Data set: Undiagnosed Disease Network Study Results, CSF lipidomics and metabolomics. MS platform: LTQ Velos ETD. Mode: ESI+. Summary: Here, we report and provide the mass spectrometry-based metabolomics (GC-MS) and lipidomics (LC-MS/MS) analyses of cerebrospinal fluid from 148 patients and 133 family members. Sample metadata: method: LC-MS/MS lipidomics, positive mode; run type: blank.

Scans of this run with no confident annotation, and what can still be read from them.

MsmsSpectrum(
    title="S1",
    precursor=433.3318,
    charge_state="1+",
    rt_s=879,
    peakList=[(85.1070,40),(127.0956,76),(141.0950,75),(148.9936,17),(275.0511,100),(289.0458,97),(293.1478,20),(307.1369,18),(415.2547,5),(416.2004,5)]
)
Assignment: Tentative composition C27H45O4+. This scan alone may not settle the call. Some main peaks are unassigned, so the spectrum may be mixed.

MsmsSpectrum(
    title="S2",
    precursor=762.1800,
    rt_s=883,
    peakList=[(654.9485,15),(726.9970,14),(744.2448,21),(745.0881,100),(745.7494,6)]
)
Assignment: Reads as siloxane background ion. This scan alone may not settle the call. Estimated probability 0.92.

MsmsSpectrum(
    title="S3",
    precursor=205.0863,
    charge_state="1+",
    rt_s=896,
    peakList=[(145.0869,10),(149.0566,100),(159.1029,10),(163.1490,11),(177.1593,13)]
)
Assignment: Tentative composition C12H13O3+. This scan alone may not settle the call. Some main peaks are unassigned, so the spectrum may be mixed.

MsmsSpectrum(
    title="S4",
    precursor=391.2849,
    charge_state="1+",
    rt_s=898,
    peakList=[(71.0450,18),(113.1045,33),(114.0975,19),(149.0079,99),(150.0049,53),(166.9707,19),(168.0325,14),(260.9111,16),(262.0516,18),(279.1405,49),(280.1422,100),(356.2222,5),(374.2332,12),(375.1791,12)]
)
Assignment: Tentative composition C24H39O4+. This scan alone may not settle the call. Some main peaks are unassigned, so the spectrum may be mixed.

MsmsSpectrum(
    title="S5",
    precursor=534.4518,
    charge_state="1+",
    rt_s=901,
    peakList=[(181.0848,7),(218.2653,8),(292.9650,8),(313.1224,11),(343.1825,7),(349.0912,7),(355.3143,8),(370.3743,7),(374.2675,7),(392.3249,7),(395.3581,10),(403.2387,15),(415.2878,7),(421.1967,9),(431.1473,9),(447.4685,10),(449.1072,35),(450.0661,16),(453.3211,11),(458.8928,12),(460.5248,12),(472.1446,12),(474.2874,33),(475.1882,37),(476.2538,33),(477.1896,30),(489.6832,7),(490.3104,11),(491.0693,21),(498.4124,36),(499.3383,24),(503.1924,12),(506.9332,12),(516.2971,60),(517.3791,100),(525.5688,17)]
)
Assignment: Tentative composition C33H60NO4+. This scan alone may not settle the call. Some main peaks are unassigned, so the spectrum may be mixed.

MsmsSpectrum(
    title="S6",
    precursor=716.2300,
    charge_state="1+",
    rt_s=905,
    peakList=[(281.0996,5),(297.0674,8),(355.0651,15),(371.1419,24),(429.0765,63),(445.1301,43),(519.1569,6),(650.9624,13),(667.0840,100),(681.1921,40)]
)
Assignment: Reads as siloxane background ion. This scan alone may not settle the call. Estimated probability 0.93.

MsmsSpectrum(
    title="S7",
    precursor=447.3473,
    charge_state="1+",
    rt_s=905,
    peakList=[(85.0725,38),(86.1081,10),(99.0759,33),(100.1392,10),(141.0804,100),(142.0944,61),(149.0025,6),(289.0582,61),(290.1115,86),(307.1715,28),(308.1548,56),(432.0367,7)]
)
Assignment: Tentative composition C28H47O4+. This scan alone may not settle the call. Some main peaks are unassigned, so the spectrum may be mixed.

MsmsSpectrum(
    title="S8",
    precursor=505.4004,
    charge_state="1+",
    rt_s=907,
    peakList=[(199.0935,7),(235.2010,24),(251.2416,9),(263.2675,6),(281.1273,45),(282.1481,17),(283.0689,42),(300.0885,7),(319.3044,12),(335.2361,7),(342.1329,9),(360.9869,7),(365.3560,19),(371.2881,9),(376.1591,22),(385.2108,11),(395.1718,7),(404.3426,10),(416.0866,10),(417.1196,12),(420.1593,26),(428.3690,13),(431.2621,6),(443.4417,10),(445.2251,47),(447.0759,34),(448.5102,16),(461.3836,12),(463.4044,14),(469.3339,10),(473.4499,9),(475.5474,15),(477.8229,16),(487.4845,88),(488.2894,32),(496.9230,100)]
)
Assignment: Tentative composition C30H53N2O4+. This scan alone may not settle the call. Some main peaks are unassigned, so the spectrum may be mixed.

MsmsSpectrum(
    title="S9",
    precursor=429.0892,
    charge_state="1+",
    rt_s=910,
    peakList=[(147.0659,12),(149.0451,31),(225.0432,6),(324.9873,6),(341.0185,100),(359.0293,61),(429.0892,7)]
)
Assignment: Reads as siloxane background ion. Estimated probability 0.95.

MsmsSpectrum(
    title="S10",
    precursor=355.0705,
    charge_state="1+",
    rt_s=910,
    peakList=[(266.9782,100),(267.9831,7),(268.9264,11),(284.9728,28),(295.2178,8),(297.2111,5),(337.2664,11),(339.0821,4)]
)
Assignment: Reads as siloxane background ion. This scan alone may not settle the call. Estimated probability 0.93.

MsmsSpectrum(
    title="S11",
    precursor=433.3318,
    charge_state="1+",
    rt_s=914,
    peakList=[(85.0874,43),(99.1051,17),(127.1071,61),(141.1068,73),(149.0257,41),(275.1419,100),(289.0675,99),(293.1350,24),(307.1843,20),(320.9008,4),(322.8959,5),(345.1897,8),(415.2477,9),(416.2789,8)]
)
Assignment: Tentative composition C27H45O4+. This scan alone may not settle the call. Some main peaks are unassigned, so the spectrum may be mixed.

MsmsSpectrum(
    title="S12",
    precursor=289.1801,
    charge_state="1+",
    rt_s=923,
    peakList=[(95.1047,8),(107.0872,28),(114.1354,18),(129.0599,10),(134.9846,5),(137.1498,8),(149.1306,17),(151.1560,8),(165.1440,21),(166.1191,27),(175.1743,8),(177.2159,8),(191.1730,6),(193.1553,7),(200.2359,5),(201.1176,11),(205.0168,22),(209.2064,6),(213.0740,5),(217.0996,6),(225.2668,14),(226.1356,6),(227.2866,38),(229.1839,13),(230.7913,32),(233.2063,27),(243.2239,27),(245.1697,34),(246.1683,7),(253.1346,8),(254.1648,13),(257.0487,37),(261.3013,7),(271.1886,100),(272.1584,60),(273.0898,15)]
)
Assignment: Tentative composition C18H25O3+. This scan alone may not settle the call. Some main peaks are unassigned, so the spectrum may be mixed.

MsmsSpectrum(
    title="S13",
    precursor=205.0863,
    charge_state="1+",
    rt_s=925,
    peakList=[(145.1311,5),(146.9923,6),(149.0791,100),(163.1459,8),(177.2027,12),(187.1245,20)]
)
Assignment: Tentative composition C12H13O3+. This scan alone may not settle the call. Some main peaks are unassigned, so the spectrum may be mixed.

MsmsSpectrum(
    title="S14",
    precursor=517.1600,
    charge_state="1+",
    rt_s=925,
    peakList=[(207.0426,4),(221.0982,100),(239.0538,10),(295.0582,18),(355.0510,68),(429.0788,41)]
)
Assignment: Reads as siloxane background ion. This scan alone may not settle the call. Estimated probability 0.93.

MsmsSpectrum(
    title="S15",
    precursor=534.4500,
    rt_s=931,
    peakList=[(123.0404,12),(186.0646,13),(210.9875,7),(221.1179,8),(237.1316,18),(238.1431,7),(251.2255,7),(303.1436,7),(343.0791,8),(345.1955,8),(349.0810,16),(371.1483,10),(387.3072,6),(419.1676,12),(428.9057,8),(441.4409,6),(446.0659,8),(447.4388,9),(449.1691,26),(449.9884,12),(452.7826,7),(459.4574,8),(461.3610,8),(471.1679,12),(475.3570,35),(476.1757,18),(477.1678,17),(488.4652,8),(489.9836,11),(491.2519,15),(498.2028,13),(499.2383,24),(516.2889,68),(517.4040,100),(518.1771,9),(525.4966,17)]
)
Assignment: Tentative composition C33H60NO4+. This scan alone may not settle the call. Some main peaks are unassigned, so the spectrum may be mixed.

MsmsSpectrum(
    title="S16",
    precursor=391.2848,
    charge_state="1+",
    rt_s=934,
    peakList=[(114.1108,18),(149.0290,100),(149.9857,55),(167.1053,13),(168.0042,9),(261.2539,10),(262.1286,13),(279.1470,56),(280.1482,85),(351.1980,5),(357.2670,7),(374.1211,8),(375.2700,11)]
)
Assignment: Tentative composition C24H39O4+. Some main peaks are unassigned, so the spectrum may be mixed.
